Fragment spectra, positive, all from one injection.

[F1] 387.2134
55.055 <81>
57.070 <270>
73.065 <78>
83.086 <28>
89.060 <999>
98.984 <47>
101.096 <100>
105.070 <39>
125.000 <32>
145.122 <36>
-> [M+H]+ of C16H35O8P; best candidate, uncertain: bis[2-(2-butoxyethoxy)ethyl] hydrogen phosphate, CCCCOCCOCCOP(=O)(O)OCCOCCOCCCC. Likely class: Organic phosphoric acids and derivatives. Retention time: 4.4 min. Collision energy 40.
Fragment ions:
- 55.055 C4H7+
- 57.070 C4H9+
- 73.065 C4H9O+
- 89.060 C4H9O2+
- 98.984 H4O4P+
- 101.096 C6H13O+
Structure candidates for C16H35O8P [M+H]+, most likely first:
- bis[2-(2-butoxyethoxy)ethyl] hydrogen phosphate, CCCCOCCOCCOP(=O)(O)OCCOCCOCCCC: 0.70
- none of these: 0.30

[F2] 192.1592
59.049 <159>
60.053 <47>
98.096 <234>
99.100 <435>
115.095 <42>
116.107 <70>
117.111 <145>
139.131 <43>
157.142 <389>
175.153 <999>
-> Composition C9H22NO3+; not identified further. Much of the strong signal is not assigned to this ion. Retention time: 4.4 min. Collision energy 40.

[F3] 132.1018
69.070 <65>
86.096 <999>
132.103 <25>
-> Tentatively Isoleucine, CCC(C)C(N)C(=O)O or a related isomer (C6H13NO2, [M+H]+). Likely class: Carboxylic acids and derivatives. Retention time: 4.5 min. Collision energy 40.
Fragment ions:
- 69.070 C5H9+ (loss of CH5NO2)
- 86.096 C5H12N+ (loss of CH2O2)
- 132.103 C6H14NO2+ precursor
Structure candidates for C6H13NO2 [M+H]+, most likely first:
- Isoleucine, CCC(C)C(N)C(=O)O: 0.32
- Leucine, CC(C)CC(N)C(=O)O: 0.09
- Norleucine, CCCCC(N)C(=O)O: 0.03
- none of these: 0.56

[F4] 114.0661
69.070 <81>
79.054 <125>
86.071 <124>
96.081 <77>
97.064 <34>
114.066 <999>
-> Composition C4H8N3O+; not identified further. A better scan would help confirm this. The spectrum may be mixed. Retention time: 4.5 min. Collision energy 40.

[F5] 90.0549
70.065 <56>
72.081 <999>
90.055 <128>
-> Composition C3H8NO2+; not identified further. Much of the strong signal is not assigned to this ion. Retention time: 4.5 min. Collision energy 40.

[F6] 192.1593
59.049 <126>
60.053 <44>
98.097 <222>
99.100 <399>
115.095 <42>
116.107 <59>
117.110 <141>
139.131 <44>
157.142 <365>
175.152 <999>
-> Composition C9H22NO3+; not identified further. Much of the strong signal is not assigned to this ion. Retention time: 4.6 min. Collision energy 40.

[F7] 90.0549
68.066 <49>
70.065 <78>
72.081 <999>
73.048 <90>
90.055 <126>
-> Best ion formula, uncertain: C3H8NO2+. Much of the strong signal is not assigned to this ion. Retention time: 4.7 min. Collision energy 40.

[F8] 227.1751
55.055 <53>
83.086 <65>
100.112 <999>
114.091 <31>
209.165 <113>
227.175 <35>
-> [M+H]+ of C12H22N2O2; best candidate, uncertain: 1,8-diazacyclotetradecane-2,7-dione, O=C1CCCCC(=O)NCCCCCCN1. Retention time: 4.7 min. Collision energy 40.
Fragment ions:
- 55.055 C4H7+ (loss of C8H16N2O2)
- 83.086 C6H11+ (loss of C6H12N2O2)
- 100.112 C6H14N+ (loss of C6H9NO2)
- 209.165 C12H21N2O+ (loss of H2O)
- 227.175 C12H23N2O2+ precursor
Structure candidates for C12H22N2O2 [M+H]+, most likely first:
- 1,8-diazacyclotetradecane-2,7-dione, O=C1CCCCC(=O)NCCCCCCN1: 0.64
- none of these: 0.36

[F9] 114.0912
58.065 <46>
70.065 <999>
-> Ion C6H12NO+, likely [M+H]+ of C6H11NO; structure open. Retention time: 4.7 min. Collision energy 40.
Fragment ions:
- 58.065 C3H8N+ (loss of C3H4O)
- 70.065 C4H8N+ (loss of C2H4O)
Structure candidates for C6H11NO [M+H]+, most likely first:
- 2,4,5-trimethyl-2,5-dihydro-1,3-oxazole, CC1=NC(C)OC1C: 0.34
- none of these: 0.66

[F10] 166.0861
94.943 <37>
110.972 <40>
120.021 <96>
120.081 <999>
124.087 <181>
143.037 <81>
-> Likely Phenylalanine, NC(Cc1ccccc1)C(=O)O (C9H11NO2, [M+H]+). Likely class: Carboxylic acids and derivatives. Retention time: 4.7 min. Collision energy 40.
Fragment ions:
- 120.081 C8H10N+ phenylalanine immonium
Structure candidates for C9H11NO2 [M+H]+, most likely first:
- Phenylalanine, NC(Cc1ccccc1)C(=O)O: 0.71
- none of these: 0.29

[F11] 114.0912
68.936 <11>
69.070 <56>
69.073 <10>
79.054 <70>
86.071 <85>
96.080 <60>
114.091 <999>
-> Composition C6H12NO+; not identified further. The spectrum may be mixed. Retention time: 4.8 min. Collision energy 40.
Fragment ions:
- 69.070 C5H9+ (loss of CH3NO)
- 79.054 C6H7+ (loss of H2O + NH3)
- 96.080 C6H10N+ (loss of H2O)
- 114.091 C6H12NO+ precursor

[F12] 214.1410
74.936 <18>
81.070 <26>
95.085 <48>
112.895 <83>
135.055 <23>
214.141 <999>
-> Composition C9H21NNaO3+; not identified further. Another ion of the same compound would help confirm this. Retention time: 4.8 min. Collision energy 40.

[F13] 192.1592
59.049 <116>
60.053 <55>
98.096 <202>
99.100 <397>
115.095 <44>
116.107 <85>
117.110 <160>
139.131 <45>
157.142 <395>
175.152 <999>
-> Composition C9H22NO3+; not identified further. Much of the strong signal is not assigned to this ion. Retention time: 4.8 min. Collision energy 40.

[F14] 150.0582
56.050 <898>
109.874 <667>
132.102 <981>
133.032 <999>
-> Ion C5H12NO2S+, likely [M+H]+ of C5H11NO2S; structure open. The spectrum may be mixed. Retention time: 4.9 min. Collision energy 40.
Fragment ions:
- 56.050 C3H6N+ (loss of C2H6O2S)
- 133.032 C5H9O2S+ (loss of NH3)
Structure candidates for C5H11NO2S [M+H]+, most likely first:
- Methionine, CSCCC(N)C(=O)O: 0.48
- S-Ethyl-cysteine, CCSCC(N)C(=O)O: 0.07
- (2-methylsulfonylcyclopropyl)methanamine, CS(=O)(=O)C1CC1CN: 0.07
- none of these: 0.38

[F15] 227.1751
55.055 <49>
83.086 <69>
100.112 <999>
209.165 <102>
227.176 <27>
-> [M+H]+ of C12H22N2O2; best candidate, uncertain: 1,8-diazacyclotetradecane-2,7-dione, O=C1CCCCC(=O)NCCCCCCN1. Retention time: 4.9 min. Collision energy 40.
Fragment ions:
- 55.055 C4H7+ (loss of C8H16N2O2)
- 83.086 C6H11+ (loss of C6H12N2O2)
- 100.112 C6H14N+ (loss of C6H9NO2)
- 209.165 C12H21N2O+ (loss of H2O)
- 227.176 C12H23N2O2+ precursor
Structure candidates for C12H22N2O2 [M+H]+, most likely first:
- 1,8-diazacyclotetradecane-2,7-dione, O=C1CCCCC(=O)NCCCCCCN1: 0.64
- none of these: 0.36

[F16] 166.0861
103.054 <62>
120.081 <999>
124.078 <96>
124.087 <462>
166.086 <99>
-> Ion C9H12NO2+, likely [M+H]+ of C9H11NO2; structure open. Retention time: 4.9 min. Collision energy 40.
Fragment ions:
- 103.054 C8H7+ (loss of CH5NO2)
- 120.081 C8H10N+ (loss of CH2O2)
- 166.086 C9H12NO2+ precursor
Structure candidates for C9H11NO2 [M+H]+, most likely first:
- Phenylalanine, NC(Cc1ccccc1)C(=O)O: 0.36
- none of these: 0.64

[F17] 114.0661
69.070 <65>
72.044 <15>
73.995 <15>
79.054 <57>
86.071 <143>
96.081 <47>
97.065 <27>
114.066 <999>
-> [M+H]+ of C4H7N3O; best candidate, uncertain: Creatinine, CN1CC(=O)NC1=N. Retention time: 5.0 min. Collision energy 40.

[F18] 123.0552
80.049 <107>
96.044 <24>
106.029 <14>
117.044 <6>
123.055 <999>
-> Likely Nicotinamide, NC(=O)c1cccnc1 (C6H6N2O, [M+H]+). Likely class: Pyridines and derivatives. Retention time: 5.0 min. Collision energy 40.
Fragment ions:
- 80.049 C5H6N+ (loss of HNCO)
- 96.044 C5H6NO+ (loss of HCN)
- 106.029 C6H4NO+ (loss of NH3)
- 123.055 C6H7N2O+ precursor
Structure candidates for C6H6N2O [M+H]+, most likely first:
- Nicotinamide, NC(=O)c1cccnc1: 0.87
- none of these: 0.13

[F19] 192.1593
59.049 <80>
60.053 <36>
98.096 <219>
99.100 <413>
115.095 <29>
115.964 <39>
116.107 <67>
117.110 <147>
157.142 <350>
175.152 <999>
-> Composition C9H22NO3+; not identified further. Much of the strong signal is not assigned to this ion. Retention time: 5.0 min. Collision energy 40.

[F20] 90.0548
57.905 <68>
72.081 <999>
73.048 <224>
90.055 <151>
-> Best ion formula, uncertain: C3H8NO2+. Much of the strong signal is not assigned to this ion. Retention time: 5.1 min. Collision energy 40.

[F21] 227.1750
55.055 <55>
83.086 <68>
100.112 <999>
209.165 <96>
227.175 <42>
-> [M+H]+ of C12H22N2O2; best candidate, uncertain: 1,8-diazacyclotetradecane-2,7-dione, O=C1CCCCC(=O)NCCCCCCN1. Retention time: 5.1 min. Collision energy 40.
Fragment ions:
- 55.055 C4H7+ (loss of C8H16N2O2)
- 83.086 C6H11+ (loss of C6H12N2O2)
- 100.112 C6H14N+ (loss of C6H9NO2)
- 209.165 C12H21N2O+ (loss of H2O)
- 227.175 C12H23N2O2+ precursor
Structure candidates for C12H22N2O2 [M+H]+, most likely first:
- 1,8-diazacyclotetradecane-2,7-dione, O=C1CCCCC(=O)NCCCCCCN1: 0.64
- none of these: 0.36

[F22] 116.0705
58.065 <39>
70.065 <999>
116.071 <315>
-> Ion C5H10NO2+, likely [M+H]+ of C5H9NO2; structure open. Likely class: Carboxylic acids and derivatives. Retention time: 5.1 min. Collision energy 40.
Fragment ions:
- 70.065 C4H8N+ (loss of CH2O2)
- 116.071 C5H10NO2+ precursor
Structure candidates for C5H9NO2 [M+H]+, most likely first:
- Proline, O=C(O)C1CCCN1: 0.36
- none of these: 0.64

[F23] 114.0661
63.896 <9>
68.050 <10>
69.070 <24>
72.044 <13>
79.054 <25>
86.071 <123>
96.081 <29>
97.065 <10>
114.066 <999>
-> Likely Creatinine, CN1CC(=O)NC1=N (C4H7N3O, [M+H]+). Retention time: 5.1 min. Collision energy 40.
Fragment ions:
- 72.044 C3H6NO+ (loss of CH2N2)
- 86.071 C3H8N3+ (loss of CO)
- 114.066 C4H8N3O+ precursor
Structure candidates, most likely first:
- Creatinine, CN1CC(=O)NC1=N as [M+H]+: 0.74
- Creatine, CN(CC(=O)O)C(=N)N as [M+H-H2O]+: 0.05
- none of these: 0.21

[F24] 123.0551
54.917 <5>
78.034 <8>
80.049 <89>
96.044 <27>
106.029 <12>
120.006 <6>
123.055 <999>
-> Likely Nicotinamide, NC(=O)c1cccnc1 (C6H6N2O, [M+H]+). Likely class: Pyridines and derivatives. Retention time: 5.2 min. Collision energy 40.
Fragment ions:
- 78.034 C5H4N+ (loss of CH3NO)
- 80.049 C5H6N+ (loss of HNCO)
- 96.044 C5H6NO+ (loss of HCN)
- 106.029 C6H4NO+ (loss of NH3)
- 123.055 C6H7N2O+ precursor
Structure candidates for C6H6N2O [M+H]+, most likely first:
- Nicotinamide, NC(=O)c1cccnc1: 0.89
- none of these: 0.11

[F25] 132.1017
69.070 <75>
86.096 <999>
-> Tentatively Isoleucine, CCC(C)C(N)C(=O)O or a related isomer (C6H13NO2, [M+H]+). Likely class: Carboxylic acids and derivatives. Retention time: 5.2 min. Collision energy 40.
Fragment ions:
- 69.070 C5H9+ (loss of CH5NO2)
- 86.096 C5H12N+ (loss of CH2O2)
Structure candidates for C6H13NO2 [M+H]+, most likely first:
- Isoleucine, CCC(C)C(N)C(=O)O: 0.32
- Leucine, CC(C)CC(N)C(=O)O: 0.09
- Norleucine, CCCCC(N)C(=O)O: 0.03
- none of these: 0.56

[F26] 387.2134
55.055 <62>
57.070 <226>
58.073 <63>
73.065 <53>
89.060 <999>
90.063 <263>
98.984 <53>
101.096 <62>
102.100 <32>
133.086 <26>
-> [M+H]+ of C16H35O8P; best candidate, uncertain: bis[2-(2-butoxyethoxy)ethyl] hydrogen phosphate, CCCCOCCOCCOP(=O)(O)OCCOCCOCCCC. Likely class: Organic phosphoric acids and derivatives. Retention time: 5.3 min. Collision energy 40.
Fragment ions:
- 55.055 C4H7+
- 57.070 C4H9+
- 73.065 C4H9O+
- 89.060 C4H9O2+
- 98.984 H4O4P+
- 101.096 C6H13O+
Structure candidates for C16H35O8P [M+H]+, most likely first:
- bis[2-(2-butoxyethoxy)ethyl] hydrogen phosphate, CCCCOCCOCCOP(=O)(O)OCCOCCOCCCC: 0.70
- none of these: 0.30

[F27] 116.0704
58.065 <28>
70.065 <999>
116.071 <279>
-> [M+H]+ of C5H9NO2; best candidate, uncertain: Proline, O=C(O)C1CCCN1. Likely class: Carboxylic acids and derivatives. Retention time: 5.3 min. Collision energy 40.
Fragment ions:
- 70.065 C4H8N+ (loss of CH2O2)
- 116.071 C5H10NO2+ precursor
Structure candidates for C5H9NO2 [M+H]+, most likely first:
- Proline, O=C(O)C1CCCN1: 0.59
- none of these: 0.41

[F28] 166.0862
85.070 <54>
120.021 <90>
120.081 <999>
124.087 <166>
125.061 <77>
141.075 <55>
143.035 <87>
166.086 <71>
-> [M+H]+ of C9H11NO2; best candidate, uncertain: Phenylalanine, NC(Cc1ccccc1)C(=O)O. Retention time: 5.3 min. Collision energy 40.
Fragment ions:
- 120.081 C8H10N+ (loss of CH2O2)
- 166.086 C9H12NO2+ precursor
Structure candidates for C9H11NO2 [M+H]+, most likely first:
- Phenylalanine, NC(Cc1ccccc1)C(=O)O: 0.70
- none of these: 0.30

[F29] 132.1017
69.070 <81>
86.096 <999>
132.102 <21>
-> Ion C6H14NO2+, likely [M+H]+ of C6H13NO2; structure open. Likely class: Carboxylic acids and derivatives. Retention time: 5.4 min. Collision energy 40.
Fragment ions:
- 69.070 C5H9+ (loss of CH5NO2)
- 86.096 C5H12N+ (loss of CH2O2)
- 132.102 C6H14NO2+ precursor
Structure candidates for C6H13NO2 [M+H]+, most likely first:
- Leucine, CC(C)CC(N)C(=O)O: 0.36
- Isoleucine, CCC(C)C(N)C(=O)O: 0.07
- none of these: 0.57

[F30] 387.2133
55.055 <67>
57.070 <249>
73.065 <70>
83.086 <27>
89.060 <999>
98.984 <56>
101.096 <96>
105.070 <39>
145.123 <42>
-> [M+H]+ of C16H35O8P; best candidate, uncertain: bis[2-(2-butoxyethoxy)ethyl] hydrogen phosphate, CCCCOCCOCCOP(=O)(O)OCCOCCOCCCC. Likely class: Organic phosphoric acids and derivatives. Retention time: 5.4 min. Collision energy 40.
Fragment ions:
- 55.055 C4H7+
- 57.070 C4H9+
- 73.065 C4H9O+
- 89.060 C4H9O2+
- 98.984 H4O4P+
- 101.096 C6H13O+
- 145.123 C8H17O2+
Structure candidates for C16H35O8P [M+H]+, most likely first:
- bis[2-(2-butoxyethoxy)ethyl] hydrogen phosphate, CCCCOCCOCCOP(=O)(O)OCCOCCOCCCC: 0.69
- none of these: 0.31

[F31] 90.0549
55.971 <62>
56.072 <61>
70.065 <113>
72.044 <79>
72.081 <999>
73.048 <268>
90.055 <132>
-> Composition C3H8NO2+; not identified further. Much of the strong signal is not assigned to this ion. Retention time: 5.5 min. Collision energy 40.

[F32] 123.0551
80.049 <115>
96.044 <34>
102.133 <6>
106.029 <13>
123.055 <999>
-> Likely Nicotinamide, NC(=O)c1cccnc1 (C6H6N2O, [M+H]+). Likely class: Pyridines and derivatives. Retention time: 5.6 min. Collision energy 40.
Fragment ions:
- 80.049 C5H6N+ (loss of HNCO)
- 96.044 C5H6NO+ (loss of HCN)
- 106.029 C6H4NO+ (loss of NH3)
- 123.055 C6H7N2O+ precursor
Structure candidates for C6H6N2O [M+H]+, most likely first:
- Nicotinamide, NC(=O)c1cccnc1: 0.87
- none of these: 0.13

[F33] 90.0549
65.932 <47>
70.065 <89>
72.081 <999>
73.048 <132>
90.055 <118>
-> Best ion formula, uncertain: C3H8NO2+. Much of the strong signal is not assigned to this ion. Retention time: 5.6 min. Collision energy 40.

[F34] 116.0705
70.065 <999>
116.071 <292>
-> [M+H]+ of C5H9NO2; best candidate, uncertain: Proline, O=C(O)C1CCCN1. Likely class: Carboxylic acids and derivatives. Retention time: 5.7 min. Collision energy 40.
Fragment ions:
- 70.065 C4H8N+ (loss of CH2O2)
- 116.071 C5H10NO2+ precursor
Structure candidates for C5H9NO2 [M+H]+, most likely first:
- Proline, O=C(O)C1CCCN1: 0.59
- none of these: 0.41

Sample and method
Source: Mus musculus
Acquired on: Thermo Q Exactive Orbitrap
Study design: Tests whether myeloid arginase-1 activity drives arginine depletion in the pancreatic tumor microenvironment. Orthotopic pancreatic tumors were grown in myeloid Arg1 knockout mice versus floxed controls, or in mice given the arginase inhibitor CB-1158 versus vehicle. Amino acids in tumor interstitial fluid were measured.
Dose: 100 mg/kg
Time: 2 hours after treatment
Material: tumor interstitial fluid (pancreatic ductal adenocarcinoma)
Treatment: arginase inhibitor CB-1158
Sample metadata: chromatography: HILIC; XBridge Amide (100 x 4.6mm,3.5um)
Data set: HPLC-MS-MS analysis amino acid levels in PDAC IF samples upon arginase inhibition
